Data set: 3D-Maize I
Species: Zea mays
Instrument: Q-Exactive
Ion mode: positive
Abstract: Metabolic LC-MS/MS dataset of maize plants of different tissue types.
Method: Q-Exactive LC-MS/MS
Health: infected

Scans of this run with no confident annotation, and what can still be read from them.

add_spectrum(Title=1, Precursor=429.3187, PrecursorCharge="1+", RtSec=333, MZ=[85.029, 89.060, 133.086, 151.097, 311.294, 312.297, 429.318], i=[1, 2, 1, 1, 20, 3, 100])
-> By mass alone: 89.060 C4H9O2+, 85.029 C4H5O2+. Tentative formulas, best first: C22H46NaO6+ (score 0.15, explains 89%).

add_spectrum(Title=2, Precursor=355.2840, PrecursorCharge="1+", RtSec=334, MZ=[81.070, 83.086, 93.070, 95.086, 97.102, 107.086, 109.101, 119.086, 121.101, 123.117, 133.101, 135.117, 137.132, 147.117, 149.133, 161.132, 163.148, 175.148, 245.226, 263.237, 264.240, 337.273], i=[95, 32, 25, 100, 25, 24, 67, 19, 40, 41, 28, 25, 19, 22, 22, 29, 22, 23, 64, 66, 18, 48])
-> Losses from the precursor: H2O to 337.273. Fragments: 337.273 C21H37O3+, 263.237 C18H31O+, 245.226 C18H29+, 109.101 C8H13+, 95.086 C7H11+, 81.070 C6H9+. Ion C21H39O4+, likely [M+H]+ of C21H38O4; structure open. Estimated probability 0.96.

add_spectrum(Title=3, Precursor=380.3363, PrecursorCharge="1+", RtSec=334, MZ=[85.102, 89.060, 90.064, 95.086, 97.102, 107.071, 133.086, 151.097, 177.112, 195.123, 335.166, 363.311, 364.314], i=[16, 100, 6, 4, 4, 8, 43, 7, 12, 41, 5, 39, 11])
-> Losses from the precursor: NH3 to 363.311. Likely 3,6,9,12-Tetraoxatetracosan-1-ol, CCCCCCCCCCCCOCCOCCOCCOCCO or a close isomer (C20H42O5, [M+NH4]+). Class: Organooxygen compounds. Estimated probability 0.82.
Possible structures for C20H42O5 [M+NH4]+ (probability): 3,6,9,12-Tetraoxatetracosan-1-ol, CCCCCCCCCCCCOCCOCCOCCOCCO: 0.82 | 2-[2-[2-[2-(3-methylundecoxy)ethoxy]ethoxy]ethoxy]ethanol, CCCCCCCCC(C)CCOCCOCCOCCOCCO: 0.06 | not listed: 0.12

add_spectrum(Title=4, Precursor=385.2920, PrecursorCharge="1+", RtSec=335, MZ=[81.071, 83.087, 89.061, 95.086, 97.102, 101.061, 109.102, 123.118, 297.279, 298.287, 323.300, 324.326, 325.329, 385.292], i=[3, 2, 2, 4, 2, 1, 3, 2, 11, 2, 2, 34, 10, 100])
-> Ion formula C20H42NaO5+; adduct and structure open. This ion alone may not settle the call.

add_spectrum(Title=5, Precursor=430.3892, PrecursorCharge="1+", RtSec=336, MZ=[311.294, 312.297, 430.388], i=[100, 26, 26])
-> Tentatively bis(2-hydroxyethyl)-methyl-(2-octadecanoyloxyethyl)azanium, CCCCCCCCCCCCCCCCCC(=O)OCC[N+](C)(CCO)CCO or a related isomer (C25H52NO4, [M]+). Estimated probability 0.62.
Possible structures (probability): bis(2-hydroxyethyl)-methyl-(2-octadecanoyloxyethyl)azanium, CCCCCCCCCCCCCCCCCC(=O)OCC[N+](C)(CCO)CCO as [M]+: 0.62 | 2-(2-prop-2-enoxyethoxy)ethyl octadecanoate, C=CCOCCOCCOC(=O)CCCCCCCCCCCCCCCCC as [M+NH4]+: 0.04 | 2-[2-[2-(methylamino)ethoxy]ethoxy]ethyl octadecanoate, CCCCCCCCCCCCCCCCCC(=O)OCCOCCOCCNC as [M+H]+: 0.03 | not listed: 0.31

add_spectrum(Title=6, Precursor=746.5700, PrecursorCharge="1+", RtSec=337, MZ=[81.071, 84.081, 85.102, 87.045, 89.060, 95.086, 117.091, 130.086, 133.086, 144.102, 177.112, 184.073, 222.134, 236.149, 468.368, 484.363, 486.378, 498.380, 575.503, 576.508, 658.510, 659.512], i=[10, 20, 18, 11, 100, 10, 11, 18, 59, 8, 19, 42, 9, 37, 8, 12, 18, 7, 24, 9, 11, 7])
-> Fragment formulas: 236.149 C10H22NO5+, 184.073 C5H15NO4P+. A weak lead: PC 33:1, C41H80NO8P, [M+H]+. Estimated probability 0.58.

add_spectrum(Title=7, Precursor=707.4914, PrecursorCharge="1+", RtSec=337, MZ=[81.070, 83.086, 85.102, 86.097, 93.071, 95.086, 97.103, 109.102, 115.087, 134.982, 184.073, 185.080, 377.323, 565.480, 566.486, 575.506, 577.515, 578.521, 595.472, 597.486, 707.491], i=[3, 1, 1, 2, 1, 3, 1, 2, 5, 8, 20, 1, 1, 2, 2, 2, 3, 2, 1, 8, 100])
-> By mass alone: 115.087 C5H11N2O+, 109.102 C8H13+, 95.086 C7H11+, 86.097 C5H12N+, 83.086 C6H11+, 81.070 C6H9+.

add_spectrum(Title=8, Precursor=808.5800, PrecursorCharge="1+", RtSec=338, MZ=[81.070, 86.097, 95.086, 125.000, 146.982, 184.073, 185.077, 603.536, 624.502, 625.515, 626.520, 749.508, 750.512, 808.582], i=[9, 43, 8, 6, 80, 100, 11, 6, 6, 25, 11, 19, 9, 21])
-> Losses from the precursor: C3H9N to 749.508. Ion formula probably C44H84NNaO8P+. Class: Glycerophospholipids. A better scan would help confirm this. Estimated probability 0.74.
